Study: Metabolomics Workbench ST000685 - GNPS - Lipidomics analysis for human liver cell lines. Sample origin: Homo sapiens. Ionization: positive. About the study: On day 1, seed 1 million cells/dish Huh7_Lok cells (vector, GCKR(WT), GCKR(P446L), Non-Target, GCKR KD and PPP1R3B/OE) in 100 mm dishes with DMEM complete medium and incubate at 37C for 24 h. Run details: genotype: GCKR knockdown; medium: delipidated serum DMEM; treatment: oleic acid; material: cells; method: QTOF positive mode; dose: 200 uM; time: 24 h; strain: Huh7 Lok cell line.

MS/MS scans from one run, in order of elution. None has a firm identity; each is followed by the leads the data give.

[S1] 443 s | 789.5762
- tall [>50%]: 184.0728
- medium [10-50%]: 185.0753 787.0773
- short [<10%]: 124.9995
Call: Best ion formula, uncertain: C42H82N2O9P+. (p = 0.82).
Assigned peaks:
124.9995 = C2H6O4P+
184.0728 = C5H15NO4P+

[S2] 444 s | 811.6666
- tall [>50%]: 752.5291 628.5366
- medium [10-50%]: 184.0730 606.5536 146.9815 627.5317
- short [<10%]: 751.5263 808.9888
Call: Composition C47H92N2O6P+; not identified further.

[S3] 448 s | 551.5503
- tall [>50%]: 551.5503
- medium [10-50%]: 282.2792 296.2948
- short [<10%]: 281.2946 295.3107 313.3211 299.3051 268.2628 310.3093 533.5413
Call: Tentatively N-[2-(hexadecanoylamino)ethyl]heptadecanamide, CCCCCCCCCCCCCCCCC(=O)NCCNC(=O)CCCCCCCCCCCCCCC or a related isomer (C35H70N2O2, [M+H]+). (p = 0.57).
Candidates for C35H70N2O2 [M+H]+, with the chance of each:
N-[2-(hexadecanoylamino)ethyl]heptadecanamide, CCCCCCCCCCCCCCCCC(=O)NCCNC(=O)CCCCCCCCCCCCCCC: 0.57
N-[3-(hexadecanoylamino)propyl]hexadecanamide, CCCCCCCCCCCCCCCC(=O)NCCCNC(=O)CCCCCCCCCCCCCCC: 0.08
not listed: 0.35
Assigned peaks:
268.2628 = C17H34NO+
281.2946 = C18H37N2+
282.2792 = C18H36NO+
295.3107 = C19H39N2+
296.2948 = C19H38NO+
299.3051 = C18H39N2O+
310.3093 = C20H40NO+
313.3211 = C19H41N2O+
533.5413 = C35H69N2O+ (loss of H2O)
551.5503 = C35H71N2O2+ precursor

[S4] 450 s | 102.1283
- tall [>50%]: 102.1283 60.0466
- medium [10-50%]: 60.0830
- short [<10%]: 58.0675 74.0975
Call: Best ion formula, uncertain: C6H16N+.

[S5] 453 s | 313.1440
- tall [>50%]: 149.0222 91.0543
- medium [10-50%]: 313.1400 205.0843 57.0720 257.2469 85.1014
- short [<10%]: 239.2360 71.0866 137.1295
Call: [M+H]+ of C19H20O4; probably Benzyl butyl phthalate, CCCCOC(=O)c1ccccc1C(=O)OCc1ccccc1 or a near isomer. (p = 0.77).
Candidates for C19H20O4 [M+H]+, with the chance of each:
Benzyl butyl phthalate, CCCCOC(=O)c1ccccc1C(=O)OCc1ccccc1: 0.43
not listed: 0.57
Assigned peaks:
71.0866 = C5H11+
85.1014 = C6H13+
91.0543 = C7H7+
149.0222 = C8H5O3+
205.0843 = C12H13O3+
313.1400 = C19H21O4+ precursor

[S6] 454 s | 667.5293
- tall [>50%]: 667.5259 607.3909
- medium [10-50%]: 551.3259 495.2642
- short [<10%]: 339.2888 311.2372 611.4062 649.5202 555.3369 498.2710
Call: Composition C43H71O5+; not identified further. This ion alone may not settle the call.

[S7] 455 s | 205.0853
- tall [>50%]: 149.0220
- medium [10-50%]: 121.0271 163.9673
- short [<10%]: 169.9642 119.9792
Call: [M+H-H2O]+ of C12H14O4; probably Monobutyl phthalate, CCCCOC(=O)c1ccccc1C(=O)O or a near isomer. Class: Benzene and substituted derivatives. (p = 0.83).
Candidates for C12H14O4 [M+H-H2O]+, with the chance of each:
Monobutyl phthalate, CCCCOC(=O)c1ccccc1C(=O)O: 0.39
not listed: 0.61
Assigned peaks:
121.0271 = C7H5O2+ (loss of C5H8O)
149.0220 = C8H5O3+ (loss of C4H8)

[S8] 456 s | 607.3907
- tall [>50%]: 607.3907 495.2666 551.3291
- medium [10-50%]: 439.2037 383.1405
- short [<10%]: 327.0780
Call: C38H56O4P+; most likely C38H55O4P as [M+H]+. No structure assigned. Class: Organic phosphoric acids and derivatives. (p = 0.87).
Candidates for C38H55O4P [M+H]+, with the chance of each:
CC(C)(C)c1ccc(OP(=O)(Oc2ccc(C(C)(C)C)cc2C(C)(C)C)Oc2ccc(C(C)(C)C)cc2C(C)(C)C)cc1 (in silico): 0.16
(2-tert-butylphenyl) bis(2,4-ditert-butylphenyl) phosphate, CC(C)(C)c1ccc(OP(=O)(Oc2ccccc2C(C)(C)C)Oc2ccc(C(C)(C)C)cc2C(C)(C)C)c(C(C)(C)C)c1: 0.04
not listed: 0.80
Assigned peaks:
383.1405 = C22H24O4P+
439.2037 = C26H32O4P+
495.2666 = C30H40O4P+
551.3291 = C34H48O4P+ (loss of C4H8)
607.3907 = C38H56O4P+ precursor

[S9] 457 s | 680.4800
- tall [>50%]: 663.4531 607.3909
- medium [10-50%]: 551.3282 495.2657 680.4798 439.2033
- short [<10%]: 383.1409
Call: Likely Tris(2,4-di-tert-butylphenyl)phosphate, CC(C)(C)c1ccc(OP(=O)(Oc2ccc(C(C)(C)C)cc2C(C)(C)C)Oc2ccc(C(C)(C)C)cc2C(C)(C)C)c(C(C)(C)C)c1 (C42H63O4P, [M+NH4]+). Class: Organic phosphoric acids and derivatives. (p = 0.73).
Candidates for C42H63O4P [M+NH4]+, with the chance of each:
Tris(2,4-di-tert-butylphenyl)phosphate, CC(C)(C)c1ccc(OP(=O)(Oc2ccc(C(C)(C)C)cc2C(C)(C)C)Oc2ccc(C(C)(C)C)cc2C(C)(C)C)c(C(C)(C)C)c1: 0.73
tris(3,5-ditert-butylphenyl) phosphate, CC(C)(C)c1cc(OP(=O)(Oc2cc(C(C)(C)C)cc(C(C)(C)C)c2)Oc2cc(C(C)(C)C)cc(C(C)(C)C)c2)cc(C(C)(C)C)c1: 0.04
not listed: 0.23
Assigned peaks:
383.1409 = C22H24O4P+
439.2033 = C26H32O4P+
495.2657 = C30H40O4P+
551.3282 = C34H48O4P+
607.3909 = C38H56O4P+ (loss of C4H11N)
663.4531 = C42H64O4P+ (loss of NH3)
680.4798 = C42H67NO4P+ precursor

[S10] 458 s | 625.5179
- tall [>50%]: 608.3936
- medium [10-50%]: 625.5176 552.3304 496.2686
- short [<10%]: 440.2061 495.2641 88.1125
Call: Best ion formula, uncertain: C41H69O4+. Much of the strong signal is not assigned to this ion.

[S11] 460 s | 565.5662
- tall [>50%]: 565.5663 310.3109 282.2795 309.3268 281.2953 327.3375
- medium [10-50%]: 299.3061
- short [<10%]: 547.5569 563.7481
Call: Tentatively N-[2-(hexadecanoylamino)ethyl]octadecanamide, CCCCCCCCCCCCCCCCCC(=O)NCCNC(=O)CCCCCCCCCCCCCCC or a related isomer (C36H72N2O2, [M+H]+). (p = 0.57).
Candidates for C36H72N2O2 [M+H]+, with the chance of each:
N-[2-(hexadecanoylamino)ethyl]octadecanamide, CCCCCCCCCCCCCCCCCC(=O)NCCNC(=O)CCCCCCCCCCCCCCC: 0.57
not listed: 0.43
Assigned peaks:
281.2953 = C18H37N2+
282.2795 = C18H36NO+
299.3061 = C18H39N2O+
309.3268 = C20H41N2+
310.3109 = C20H40NO+
327.3375 = C20H43N2O+
547.5569 = C36H71N2O+ (loss of H2O)
565.5663 = C36H73N2O2+ precursor

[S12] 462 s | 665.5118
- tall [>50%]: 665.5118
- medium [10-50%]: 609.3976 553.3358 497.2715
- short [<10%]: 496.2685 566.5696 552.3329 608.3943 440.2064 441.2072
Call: Composition C41H70NaO5+; not identified further. This ion alone may not settle the call.

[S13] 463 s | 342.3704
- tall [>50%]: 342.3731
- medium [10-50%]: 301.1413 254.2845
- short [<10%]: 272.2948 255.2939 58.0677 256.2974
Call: Best ion formula, uncertain: C22H48NO+. (p = 0.65).
Assigned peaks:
254.2845 = C17H36N+ (loss of C5H12O)
272.2948 = C17H38NO+ (loss of C5H10)
342.3731 = C22H48NO+ precursor

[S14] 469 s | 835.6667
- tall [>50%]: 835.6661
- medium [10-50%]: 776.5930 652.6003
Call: Likely the lipid SM 42:2;O2 (C47H93N2O6P, [M+Na]+). (p = 0.82).
Assigned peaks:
776.5930 = C44H84NNaO6P+ (loss of C3H9N)
835.6661 = C47H93N2NaO6P+ precursor

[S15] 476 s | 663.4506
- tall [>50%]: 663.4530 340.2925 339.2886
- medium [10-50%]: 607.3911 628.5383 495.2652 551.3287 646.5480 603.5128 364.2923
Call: Best ion formula, uncertain: C42H64O4P+. This scan alone may not settle the call.

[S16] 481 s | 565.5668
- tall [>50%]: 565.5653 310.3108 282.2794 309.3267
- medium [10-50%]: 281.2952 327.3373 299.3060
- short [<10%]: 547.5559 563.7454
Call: Tentatively N-[2-(hexadecanoylamino)ethyl]octadecanamide, CCCCCCCCCCCCCCCCCC(=O)NCCNC(=O)CCCCCCCCCCCCCCC or a related isomer (C36H72N2O2, [M+H]+). Class: Fatty Acyls. (p = 0.57).
Candidates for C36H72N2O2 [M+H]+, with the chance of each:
N-[2-(hexadecanoylamino)ethyl]octadecanamide, CCCCCCCCCCCCCCCCCC(=O)NCCNC(=O)CCCCCCCCCCCCCCC: 0.57
not listed: 0.43
Assigned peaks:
281.2952 = C18H37N2+
282.2794 = C18H36NO+
299.3060 = C18H39N2O+
309.3267 = C20H41N2+
310.3108 = C20H40NO+
327.3373 = C20H43N2O+
547.5559 = C36H71N2O+ (loss of H2O)
565.5653 = C36H73N2O2+ precursor

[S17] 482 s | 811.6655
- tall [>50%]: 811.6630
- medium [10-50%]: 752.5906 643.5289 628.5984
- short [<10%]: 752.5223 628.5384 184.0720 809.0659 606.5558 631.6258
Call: Likely the lipid SM 40:0;O2 (C45H93N2O6P, [M+Na]+). This ion alone may not settle the call. (p = 0.85).
Assigned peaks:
752.5906 = C42H84NNaO6P+ (loss of C3H9N)
811.6630 = C45H93N2NaO6P+ precursor

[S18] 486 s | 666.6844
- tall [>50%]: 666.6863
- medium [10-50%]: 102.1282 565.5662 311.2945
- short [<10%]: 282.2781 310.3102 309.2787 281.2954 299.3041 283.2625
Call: Tentative formulas, best first: C42H88N3O2+ (score 0.09, explains 82%). By mass alone: 102.1282 C6H16N+.

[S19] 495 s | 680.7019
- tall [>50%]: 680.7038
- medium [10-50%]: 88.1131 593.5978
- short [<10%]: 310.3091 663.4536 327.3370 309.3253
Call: Tentative formulas, best first: C48H90N+ (score 0.19, explains 49%); C43H90N3O2+ (score 0.12, explains 72%). By mass alone: 88.1131 C5H14N+.

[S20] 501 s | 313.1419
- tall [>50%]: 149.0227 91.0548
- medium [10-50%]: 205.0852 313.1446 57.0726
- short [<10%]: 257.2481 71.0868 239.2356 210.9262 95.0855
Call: [M+H]+ of C19H20O4; probably Benzyl butyl phthalate, CCCCOC(=O)c1ccccc1C(=O)OCc1ccccc1 or a near isomer. Class: Benzene and substituted derivatives. (p = 0.79).
Candidates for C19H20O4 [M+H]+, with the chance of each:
Benzyl butyl phthalate, CCCCOC(=O)c1ccccc1C(=O)OCc1ccccc1: 0.44
not listed: 0.56
Assigned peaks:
91.0548 = C7H7+
95.0855 = C7H11+
149.0227 = C8H5O3+
205.0852 = C12H13O3+
313.1446 = C19H21O4+ precursor

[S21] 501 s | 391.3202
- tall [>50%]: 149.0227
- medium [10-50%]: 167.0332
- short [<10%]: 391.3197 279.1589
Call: C25H43O3+; most likely C25H42O3 as [M+H]+. No structure assigned.

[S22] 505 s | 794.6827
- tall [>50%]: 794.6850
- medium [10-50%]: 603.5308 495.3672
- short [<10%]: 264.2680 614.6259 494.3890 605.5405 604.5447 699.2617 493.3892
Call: C48H92NO7+; most likely C48H93NO8 as [M+H-H2O]+. No structure assigned. (p = 0.89).
Assigned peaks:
264.2680 = C18H34N+
493.3892 = C30H53O5+
495.3672 = C29H51O6+
603.5308 = C39H71O4+
604.5447 = C39H72O4+•
605.5405 = C38H71NO4+•
614.6259 = C42H80NO+
794.6850 = C48H92NO7+ precursor

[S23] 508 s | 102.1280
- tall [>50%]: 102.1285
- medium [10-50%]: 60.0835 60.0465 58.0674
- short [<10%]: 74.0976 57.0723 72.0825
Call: Best ion formula, uncertain: C6H16N+.

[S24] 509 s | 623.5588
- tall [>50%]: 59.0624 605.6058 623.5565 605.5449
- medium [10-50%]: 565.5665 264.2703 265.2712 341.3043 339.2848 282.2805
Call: Composition C39H75O5+; not identified further. This scan alone may not settle the call.

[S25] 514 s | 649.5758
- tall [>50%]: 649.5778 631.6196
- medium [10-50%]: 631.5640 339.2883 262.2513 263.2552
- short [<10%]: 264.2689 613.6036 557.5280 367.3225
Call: Composition C41H77O5+; not identified further.

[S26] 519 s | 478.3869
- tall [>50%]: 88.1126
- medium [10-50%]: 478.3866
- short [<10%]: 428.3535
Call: Best ion formula, uncertain: C29H52NO4+. This scan alone may not settle the call. (p = 0.86).
Assigned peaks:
88.1126 = C5H14N+
428.3535 = C28H46NO2+ (loss of CH6O2)
478.3866 = C29H52NO4+ precursor

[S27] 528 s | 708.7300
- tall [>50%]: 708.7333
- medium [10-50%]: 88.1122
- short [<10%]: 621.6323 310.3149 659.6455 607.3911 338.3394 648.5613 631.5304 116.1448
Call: Tentative formulas, best first: C45H94N3O2+ (score 0.10, explains 57%). By mass alone: 88.1122 C5H14N+.

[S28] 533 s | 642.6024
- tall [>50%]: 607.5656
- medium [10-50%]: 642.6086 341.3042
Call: Best ion formula, uncertain: C39H80NO5+.
Assigned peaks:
341.3042 = C21H41O3+
607.5656 = C39H75O4+ (loss of H2O + NH3)
642.6086 = C39H80NO5+ precursor

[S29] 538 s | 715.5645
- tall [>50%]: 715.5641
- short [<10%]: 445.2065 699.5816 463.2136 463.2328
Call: Best ion formula, uncertain: C43H80KO5+. This ion alone may not settle the call.

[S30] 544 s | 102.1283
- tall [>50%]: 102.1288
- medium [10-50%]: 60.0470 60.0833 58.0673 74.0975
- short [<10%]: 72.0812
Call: Best ion formula, uncertain: C6H16N+.

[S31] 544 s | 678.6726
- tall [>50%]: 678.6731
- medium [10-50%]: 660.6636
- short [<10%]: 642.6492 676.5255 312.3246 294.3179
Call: A weak lead: Cer 44:1;O2, C44H87NO3, [M+H]+. (p = 0.58).
Assigned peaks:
312.3246 = C20H42NO+
642.6492 = C44H84NO+ (loss of 2 H2O)
660.6636 = C44H86NO2+ (loss of H2O)
678.6731 = C44H88NO3+ precursor

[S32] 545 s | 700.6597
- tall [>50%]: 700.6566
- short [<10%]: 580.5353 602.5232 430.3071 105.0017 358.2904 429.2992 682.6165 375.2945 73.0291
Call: Composition C44H87NNaO3+; not identified further. This ion alone may not settle the call.

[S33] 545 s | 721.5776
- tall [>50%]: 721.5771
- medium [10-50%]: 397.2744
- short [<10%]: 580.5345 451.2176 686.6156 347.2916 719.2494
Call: Tentatively CCCCCCCCCC=CCCCCCCCCCC(=O)OC1CCC2(C)C(CCC3C2CC(O)C2(C)C(C(C)CCC(=O)O)CCC32)C1 or a related isomer (C45H78O5, [M+Na]+). (p = 0.67).
Candidates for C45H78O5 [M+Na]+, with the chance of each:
CCCCCCCCCC=CCCCCCCCCCC(=O)OC1CCC2(C)C(CCC3C2CC(O)C2(C)C(C(C)CCC(=O)O)CCC32)C1: 0.67
not listed: 0.33
Assigned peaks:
397.2744 = C26H37O3+
721.5771 = C45H78NaO5+ precursor

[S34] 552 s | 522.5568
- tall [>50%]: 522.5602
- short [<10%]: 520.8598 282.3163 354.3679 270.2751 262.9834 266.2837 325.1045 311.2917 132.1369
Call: Best ion formula, uncertain: C35H72NO+. This scan alone may not settle the call.
